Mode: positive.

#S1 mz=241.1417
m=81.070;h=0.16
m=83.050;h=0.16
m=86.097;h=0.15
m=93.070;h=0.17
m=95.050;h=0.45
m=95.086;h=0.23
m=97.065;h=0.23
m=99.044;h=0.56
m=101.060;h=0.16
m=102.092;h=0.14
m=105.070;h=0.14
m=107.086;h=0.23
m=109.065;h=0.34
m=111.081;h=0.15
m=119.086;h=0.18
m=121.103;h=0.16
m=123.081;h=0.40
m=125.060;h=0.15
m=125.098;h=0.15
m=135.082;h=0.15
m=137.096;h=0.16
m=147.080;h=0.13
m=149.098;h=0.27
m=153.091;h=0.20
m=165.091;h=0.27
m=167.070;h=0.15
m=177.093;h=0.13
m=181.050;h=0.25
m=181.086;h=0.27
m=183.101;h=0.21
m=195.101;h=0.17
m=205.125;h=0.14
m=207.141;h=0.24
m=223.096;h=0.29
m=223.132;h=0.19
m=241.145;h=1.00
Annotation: Neutral losses: H2O to 223.132, C2H6O to 195.101. Small ions: 101.060 C5H9O2+, 86.097 C5H12N+. Formula: undetermined. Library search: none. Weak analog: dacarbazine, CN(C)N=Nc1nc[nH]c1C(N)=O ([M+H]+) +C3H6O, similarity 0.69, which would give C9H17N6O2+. RT = 1.5 min

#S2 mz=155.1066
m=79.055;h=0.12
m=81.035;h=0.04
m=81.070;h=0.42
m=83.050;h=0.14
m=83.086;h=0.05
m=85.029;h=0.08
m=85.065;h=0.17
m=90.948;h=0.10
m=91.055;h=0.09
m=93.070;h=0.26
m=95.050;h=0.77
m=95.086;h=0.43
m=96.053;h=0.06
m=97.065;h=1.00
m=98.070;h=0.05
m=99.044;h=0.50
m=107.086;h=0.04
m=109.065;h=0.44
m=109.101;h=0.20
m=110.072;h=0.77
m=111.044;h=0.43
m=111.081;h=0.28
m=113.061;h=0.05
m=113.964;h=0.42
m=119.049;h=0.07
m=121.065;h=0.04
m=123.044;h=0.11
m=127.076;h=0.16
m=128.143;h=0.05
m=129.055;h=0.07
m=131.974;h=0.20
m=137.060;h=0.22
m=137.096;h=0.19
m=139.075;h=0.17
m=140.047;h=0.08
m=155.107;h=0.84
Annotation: Likely formula C9H14O2 ([M+H]+, ion C9H15O2+). Estimated probability 0.83. RT = 1.4 min.
Peak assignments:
  79.055 C6H7+
  81.070 C6H9+
  83.050 C5H7O+
  83.086 C6H11+
  85.029 C4H5O2+
  85.065 C5H9O+
  91.055 C7H7+
  93.070 C7H9+
  95.050 C6H7O+
  95.086 C7H11+
  97.065 C6H9O+
  99.044 C5H7O2+
  107.086 C8H11+
  109.065 C7H9O+
  109.101 C8H13+
  111.044 C6H7O2+
  111.081 C7H11O+
  127.076 C7H11O2+
  137.096 C9H13O+
  139.075 C8H11O2+
  155.107 C9H15O2+ (precursor)

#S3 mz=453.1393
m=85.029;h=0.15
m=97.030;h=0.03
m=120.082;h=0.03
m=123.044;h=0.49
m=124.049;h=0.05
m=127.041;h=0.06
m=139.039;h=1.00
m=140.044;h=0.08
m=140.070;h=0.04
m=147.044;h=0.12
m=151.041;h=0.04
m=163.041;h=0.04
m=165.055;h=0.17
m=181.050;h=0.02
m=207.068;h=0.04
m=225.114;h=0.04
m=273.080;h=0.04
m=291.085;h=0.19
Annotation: [M+H]+ of C21H24O11; a weak lead is Catechin 7-O-glucopyranoside, OCC1OC(Oc2cc(O)c3c(c2)OC(c2ccc(O)c(O)c2)C(O)C3)C(O)C(O)C1O or something close to it. Estimated probability 0.50. RT = 1.4 min.
Peak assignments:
  85.029 C4H5O2+
  123.044 C7H7O2+
  139.039 C7H7O3+
  147.044 C9H7O2+
  165.055 C9H9O3+
  273.080 C8H17O10+
  291.085 C15H15O6+
Possible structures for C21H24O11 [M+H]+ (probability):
  Catechin 7-O-glucopyranoside, OCC1OC(Oc2cc(O)c3c(c2)OC(c2ccc(O)c(O)c2)C(O)C3)C(O)C(O)C1O (0.50)
  Catechin-5-O-glucoside, OCC1OC(Oc2cc(O)cc3c2CC(O)C(c2ccc(O)c(O)c2)O3)C(O)C(O)C1O (0.17)
  Catechin 4'-O-glucopyranoside, OCC1OC(Oc2ccc(C3Oc4cc(O)cc(O)c4CC3O)cc2O)C(O)C(O)C1O (0.07)
  Catechin 3'-glucoside, OCC1OC(Oc2cc(C3Oc4cc(O)cc(O)c4CC3O)ccc2O)C(O)C(O)C1O (0.05)
  something else (0.21)

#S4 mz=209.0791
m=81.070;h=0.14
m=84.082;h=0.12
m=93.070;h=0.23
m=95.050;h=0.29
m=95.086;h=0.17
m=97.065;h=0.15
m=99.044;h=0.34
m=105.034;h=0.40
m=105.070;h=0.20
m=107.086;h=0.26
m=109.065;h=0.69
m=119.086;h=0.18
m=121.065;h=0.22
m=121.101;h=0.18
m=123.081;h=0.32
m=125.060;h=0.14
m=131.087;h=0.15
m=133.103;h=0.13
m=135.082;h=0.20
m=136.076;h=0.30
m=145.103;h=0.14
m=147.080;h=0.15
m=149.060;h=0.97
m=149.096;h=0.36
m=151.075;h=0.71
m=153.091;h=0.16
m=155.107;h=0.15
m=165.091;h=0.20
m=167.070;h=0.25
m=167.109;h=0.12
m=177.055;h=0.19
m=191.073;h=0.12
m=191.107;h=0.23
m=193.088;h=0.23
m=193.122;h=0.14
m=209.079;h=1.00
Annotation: Small ions: 125.060 C7H9O2+, 121.101 C9H13+, 121.065 C8H9O+, 119.086 C9H11+, 109.065 C7H9O+, 107.086 C8H11+, 99.044 C5H7O2+, 97.065 C6H9O+, 95.086 C7H11+, 95.050 C6H7O+, 93.070 C7H9+, 81.070 C6H9+. Formula: undetermined. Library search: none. RT = 1.3 min

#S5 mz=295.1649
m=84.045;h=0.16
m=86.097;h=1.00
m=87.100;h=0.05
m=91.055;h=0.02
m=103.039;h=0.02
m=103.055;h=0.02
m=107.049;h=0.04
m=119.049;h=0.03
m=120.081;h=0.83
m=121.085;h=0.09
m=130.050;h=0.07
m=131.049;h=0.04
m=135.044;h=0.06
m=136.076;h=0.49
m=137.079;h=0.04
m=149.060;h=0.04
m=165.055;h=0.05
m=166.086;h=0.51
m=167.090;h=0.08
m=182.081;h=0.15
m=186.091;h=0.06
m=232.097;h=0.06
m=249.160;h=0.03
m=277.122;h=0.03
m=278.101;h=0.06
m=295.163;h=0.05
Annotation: Likely formula C15H22N2O4 ([M+H]+, ion C15H23N2O4+). Likely class: Carboxylic acids and derivatives. Estimated probability 0.96. RT = 1.4 min.
Peak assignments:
  84.045 C4H6NO+
  86.097 C5H12N+
  120.081 C8H10N+
  130.050 C5H8NO3+
  135.044 C8H7O2+
  136.076 C8H10NO+
  149.060 C9H9O2+
  165.055 C9H9O3+
  166.086 C9H12NO2+
  182.081 C9H12NO3+
  186.091 C12H12NO+
  232.097 C13H14NO3+
  295.163 C15H23N2O4+ (precursor)
Possible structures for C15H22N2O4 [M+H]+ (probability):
  H-Leu-Tyr-OH, CC(C)CC(N)C(=O)NC(Cc1ccc(O)cc1)C(=O)O (0.19)
  Ile-Tyr, CCC(C)C(N)C(=O)NC(Cc1ccc(O)cc1)C(=O)O (0.06)
  something else (0.75)

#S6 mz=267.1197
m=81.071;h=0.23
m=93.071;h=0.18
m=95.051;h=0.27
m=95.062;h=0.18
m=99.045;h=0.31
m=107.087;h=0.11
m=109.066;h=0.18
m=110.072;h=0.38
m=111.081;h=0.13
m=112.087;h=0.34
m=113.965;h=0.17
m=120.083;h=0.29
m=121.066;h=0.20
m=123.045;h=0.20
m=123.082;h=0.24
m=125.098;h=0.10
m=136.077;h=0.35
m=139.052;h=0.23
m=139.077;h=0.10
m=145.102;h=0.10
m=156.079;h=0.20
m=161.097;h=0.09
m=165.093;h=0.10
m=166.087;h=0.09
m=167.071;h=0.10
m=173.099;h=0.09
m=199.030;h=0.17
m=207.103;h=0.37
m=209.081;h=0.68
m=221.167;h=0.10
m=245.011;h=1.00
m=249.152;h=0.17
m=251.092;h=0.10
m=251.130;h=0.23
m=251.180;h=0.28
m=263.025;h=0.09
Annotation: Small ions: 111.081 C7H11O+. Formula: undetermined. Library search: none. RT = 1.3 min

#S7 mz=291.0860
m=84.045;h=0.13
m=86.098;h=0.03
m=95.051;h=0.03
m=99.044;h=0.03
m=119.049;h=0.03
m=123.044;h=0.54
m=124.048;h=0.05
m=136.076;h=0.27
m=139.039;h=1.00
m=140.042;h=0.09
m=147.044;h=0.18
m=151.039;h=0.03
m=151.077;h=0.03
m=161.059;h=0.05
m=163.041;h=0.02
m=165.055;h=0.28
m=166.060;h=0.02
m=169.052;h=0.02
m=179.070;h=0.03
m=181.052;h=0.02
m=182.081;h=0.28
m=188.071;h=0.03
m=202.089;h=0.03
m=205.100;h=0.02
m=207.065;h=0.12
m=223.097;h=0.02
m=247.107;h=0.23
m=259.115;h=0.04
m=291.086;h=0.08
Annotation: [M+H]+ of C15H14O6; best candidate, uncertain: epicatechin, Oc1cc(O)c2c(c1)OC(c1ccc(O)c(O)c1)C(O)C2. Estimated probability 0.61. RT = 1.4 min.
Peak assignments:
  123.044 C7H7O2+
  139.039 C7H7O3+
  147.044 C9H7O2+
  161.059 C10H9O2+
  165.055 C9H9O3+
  207.065 C11H11O4+
  291.086 C15H15O6+ (precursor)
Possible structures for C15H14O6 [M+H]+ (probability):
  epicatechin, Oc1cc(O)c2c(c1)OC(c1ccc(O)c(O)c1)C(O)C2 (0.61)
  Oc1cc(O)c(CC2OC2c2ccc(O)c(O)c2)c(O)c1 (0.03)
  2-(2,3-dihydroxyphenyl)-3,4-dihydro-2H-chromene-3,5,7-triol, Oc1cc(O)c2c(c1)OC(c1cccc(O)c1O)C(O)C2 (0.03)
  something else (0.33)

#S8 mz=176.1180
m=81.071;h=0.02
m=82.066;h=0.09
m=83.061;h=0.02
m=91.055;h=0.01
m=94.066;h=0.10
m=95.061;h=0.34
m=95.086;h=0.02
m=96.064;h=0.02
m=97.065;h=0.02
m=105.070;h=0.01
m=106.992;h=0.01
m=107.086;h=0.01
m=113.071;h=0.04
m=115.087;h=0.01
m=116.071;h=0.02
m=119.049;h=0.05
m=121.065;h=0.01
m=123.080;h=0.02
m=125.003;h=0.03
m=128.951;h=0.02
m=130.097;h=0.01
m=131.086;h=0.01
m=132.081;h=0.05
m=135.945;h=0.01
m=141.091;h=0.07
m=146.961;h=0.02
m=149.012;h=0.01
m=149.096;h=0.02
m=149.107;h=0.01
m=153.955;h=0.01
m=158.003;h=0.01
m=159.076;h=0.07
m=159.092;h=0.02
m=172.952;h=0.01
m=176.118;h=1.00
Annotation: Likely formula C10H13N3 ([M+H]+, ion C10H14N3+). Estimated probability 0.80. RT = 1.3 min.
Peak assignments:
  81.071 C6H9+
  82.066 C5H8N+
  83.061 C4H7N2+
  94.066 C6H8N+
  95.061 C5H7N2+
  95.086 C7H11+
  132.081 C9H10N+
  159.092 C10H11N2+
  176.118 C10H14N3+ (precursor)

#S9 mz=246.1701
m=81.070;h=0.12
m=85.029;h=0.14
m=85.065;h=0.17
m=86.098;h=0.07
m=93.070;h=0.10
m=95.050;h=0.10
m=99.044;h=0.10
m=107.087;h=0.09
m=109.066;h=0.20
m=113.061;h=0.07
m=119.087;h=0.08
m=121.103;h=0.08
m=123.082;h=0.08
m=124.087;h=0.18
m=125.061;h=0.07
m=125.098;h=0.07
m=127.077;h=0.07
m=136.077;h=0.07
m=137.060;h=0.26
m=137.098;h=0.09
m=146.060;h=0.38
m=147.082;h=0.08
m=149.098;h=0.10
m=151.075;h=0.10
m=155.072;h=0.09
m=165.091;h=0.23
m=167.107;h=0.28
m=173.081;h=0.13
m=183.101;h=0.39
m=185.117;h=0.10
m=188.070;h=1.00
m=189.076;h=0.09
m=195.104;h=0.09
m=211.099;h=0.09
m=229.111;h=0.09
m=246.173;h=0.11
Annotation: Ion formula probably C12H24NO4+. RT = 1.4 min

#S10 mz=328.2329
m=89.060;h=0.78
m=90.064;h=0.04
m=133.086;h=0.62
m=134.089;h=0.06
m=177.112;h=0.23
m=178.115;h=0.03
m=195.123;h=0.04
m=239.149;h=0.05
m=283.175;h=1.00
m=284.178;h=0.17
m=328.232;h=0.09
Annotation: [M+NH4]+ of C14H30O7; best candidate, uncertain: CCOCCOCCOCCOCCOCCOCCO. Likely class: Organooxygen compounds. Estimated probability 0.62. RT = 1.5 min.
Peak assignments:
  89.060 C4H9O2+
  133.086 C6H13O3+
  177.112 C8H17O4+
  195.123 C8H19O5+
  239.149 C10H23O6+
  283.175 C12H27O7+
  328.232 C14H34NO7+ (precursor)
Possible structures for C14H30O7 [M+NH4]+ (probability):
  CCOCCOCCOCCOCCOCCOCCO (0.62)
  something else (0.38)

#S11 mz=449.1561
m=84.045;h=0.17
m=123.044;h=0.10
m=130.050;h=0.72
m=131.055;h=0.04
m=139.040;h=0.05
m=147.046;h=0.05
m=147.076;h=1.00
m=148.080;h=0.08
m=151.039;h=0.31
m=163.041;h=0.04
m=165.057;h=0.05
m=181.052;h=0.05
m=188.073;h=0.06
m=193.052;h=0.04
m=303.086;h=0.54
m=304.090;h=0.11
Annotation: Likely formula C21H24N2O9 ([M+H]+, ion C21H25N2O9+). Estimated probability 0.88. RT = 1.3 min.
Peak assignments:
  84.045 C4H6NO+
  123.044 C7H7O2+
  130.050 C5H8NO3+
  147.076 C5H11N2O3+
  151.039 C8H7O3+
  303.086 C16H15O6+
Possible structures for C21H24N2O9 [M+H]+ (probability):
  NC(=O)CCC(NCc1c(O)cc(O)c2c1OC(c1ccc(O)c(O)c1)C(O)C2)C(=O)O (in silico) (0.15)
  something else (0.85)

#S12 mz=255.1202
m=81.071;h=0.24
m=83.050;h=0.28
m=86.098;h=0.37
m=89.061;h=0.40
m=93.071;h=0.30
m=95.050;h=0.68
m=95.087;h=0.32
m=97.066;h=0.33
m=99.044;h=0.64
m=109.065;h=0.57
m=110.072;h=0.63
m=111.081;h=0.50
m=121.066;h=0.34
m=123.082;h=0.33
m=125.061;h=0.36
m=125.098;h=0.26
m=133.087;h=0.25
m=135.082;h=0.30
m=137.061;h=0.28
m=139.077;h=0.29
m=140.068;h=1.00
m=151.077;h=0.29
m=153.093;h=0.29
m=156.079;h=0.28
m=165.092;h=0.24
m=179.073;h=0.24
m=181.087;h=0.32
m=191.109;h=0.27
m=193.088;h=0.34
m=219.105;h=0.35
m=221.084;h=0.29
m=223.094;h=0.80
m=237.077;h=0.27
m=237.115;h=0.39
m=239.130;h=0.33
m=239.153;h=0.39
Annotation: Neutral losses: CH4O to 223.094. Small ions: 111.081 C7H11O+, 99.044 C5H7O2+. Formula: undetermined. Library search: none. RT = 1.4 min

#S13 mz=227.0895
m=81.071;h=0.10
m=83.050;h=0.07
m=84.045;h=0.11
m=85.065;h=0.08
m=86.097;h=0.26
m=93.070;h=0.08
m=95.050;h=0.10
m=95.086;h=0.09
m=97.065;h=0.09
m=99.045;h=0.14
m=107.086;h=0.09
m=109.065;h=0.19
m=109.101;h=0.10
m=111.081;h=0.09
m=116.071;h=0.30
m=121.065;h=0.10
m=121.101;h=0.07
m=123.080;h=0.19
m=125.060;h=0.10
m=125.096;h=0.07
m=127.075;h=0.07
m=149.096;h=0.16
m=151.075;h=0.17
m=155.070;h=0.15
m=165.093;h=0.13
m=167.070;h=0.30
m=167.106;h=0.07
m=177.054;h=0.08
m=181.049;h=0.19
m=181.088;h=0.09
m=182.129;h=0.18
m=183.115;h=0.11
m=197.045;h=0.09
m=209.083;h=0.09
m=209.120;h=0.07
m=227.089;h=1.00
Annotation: Small ions: 125.096 C8H13O+, 116.071 C5H10NO2+, 111.081 C7H11O+, 99.045 C5H7O2+, 97.065 C6H9O+, 95.086 C7H11+, 85.065 C5H9O+, 84.045 C4H6NO+, 83.050 C5H7O+. Formula: undetermined. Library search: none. RT = 1.5 min

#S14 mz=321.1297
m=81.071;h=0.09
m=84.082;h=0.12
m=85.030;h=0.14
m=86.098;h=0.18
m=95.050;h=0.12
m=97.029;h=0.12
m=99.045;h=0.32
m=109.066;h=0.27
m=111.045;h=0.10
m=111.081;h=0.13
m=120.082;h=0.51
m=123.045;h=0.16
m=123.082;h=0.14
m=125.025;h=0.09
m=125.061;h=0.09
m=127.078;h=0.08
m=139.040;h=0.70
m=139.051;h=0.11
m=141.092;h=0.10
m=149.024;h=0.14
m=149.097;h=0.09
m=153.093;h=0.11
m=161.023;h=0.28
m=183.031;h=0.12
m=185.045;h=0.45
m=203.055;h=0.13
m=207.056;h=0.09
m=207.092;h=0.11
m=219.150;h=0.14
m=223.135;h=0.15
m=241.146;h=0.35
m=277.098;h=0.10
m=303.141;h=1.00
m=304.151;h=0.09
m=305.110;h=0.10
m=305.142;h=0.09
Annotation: Small ions: 125.061 C7H9O2+, 123.045 C7H7O2+, 120.082 C8H10N+, 111.081 C7H11O+. Formula: undetermined. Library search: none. RT = 1.4 min

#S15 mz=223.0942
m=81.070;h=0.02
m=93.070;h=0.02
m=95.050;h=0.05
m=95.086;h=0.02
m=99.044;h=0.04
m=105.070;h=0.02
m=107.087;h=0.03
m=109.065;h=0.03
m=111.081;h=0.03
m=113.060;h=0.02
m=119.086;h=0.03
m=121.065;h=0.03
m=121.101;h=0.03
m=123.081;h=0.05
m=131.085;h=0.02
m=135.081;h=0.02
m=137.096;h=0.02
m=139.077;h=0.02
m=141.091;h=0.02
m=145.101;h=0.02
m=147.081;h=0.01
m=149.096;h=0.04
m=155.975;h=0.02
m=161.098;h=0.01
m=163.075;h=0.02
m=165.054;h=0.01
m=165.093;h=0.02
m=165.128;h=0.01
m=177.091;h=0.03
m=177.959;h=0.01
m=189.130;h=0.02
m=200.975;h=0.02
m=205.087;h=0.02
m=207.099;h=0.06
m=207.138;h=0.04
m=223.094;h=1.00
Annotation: Likely formula C10H16O4 ([M+Na]+, ion C10H16NaO4+). Estimated probability 0.84. RT = 1.4 min.
Peak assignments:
  81.070 C6H9+
  93.070 C7H9+
  95.050 C6H7O+
  95.086 C7H11+
  99.044 C5H7O2+
  105.070 C8H9+
  109.065 C7H9O+
  111.081 C7H11O+
  113.060 C6H9O2+
  119.086 C9H11+
  121.065 C8H9O+
  121.101 C9H13+
  131.085 C10H11+
  135.081 C9H11O+
  137.096 C9H13O+
  141.091 C8H13O2+
  147.081 C10H11O+
  149.096 C10H13O+
  163.075 C10H11O2+
  223.094 C10H16NaO4+ (precursor)

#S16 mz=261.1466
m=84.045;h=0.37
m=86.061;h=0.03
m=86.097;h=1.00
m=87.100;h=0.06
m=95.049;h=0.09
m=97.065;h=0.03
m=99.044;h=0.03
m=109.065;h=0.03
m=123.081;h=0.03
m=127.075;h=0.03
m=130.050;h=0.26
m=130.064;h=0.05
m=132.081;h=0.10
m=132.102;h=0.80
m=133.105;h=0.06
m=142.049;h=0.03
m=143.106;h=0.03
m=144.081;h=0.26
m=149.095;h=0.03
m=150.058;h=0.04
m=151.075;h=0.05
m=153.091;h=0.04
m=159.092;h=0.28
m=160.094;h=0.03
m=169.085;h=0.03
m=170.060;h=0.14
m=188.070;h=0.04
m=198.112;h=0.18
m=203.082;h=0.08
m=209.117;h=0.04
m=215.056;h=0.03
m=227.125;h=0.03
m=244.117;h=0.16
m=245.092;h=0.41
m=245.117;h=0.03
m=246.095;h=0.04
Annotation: Small ions: 95.049 C6H7O+, 86.097 C5H12N+, 84.045 C4H6NO+. Formula: undetermined. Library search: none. RT = 1.3 min

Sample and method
Organism: Homo sapiens
MS platform: Q Exactive
Material: skin swab
Project: Wide MS Course Group 5 Person 1 through 2
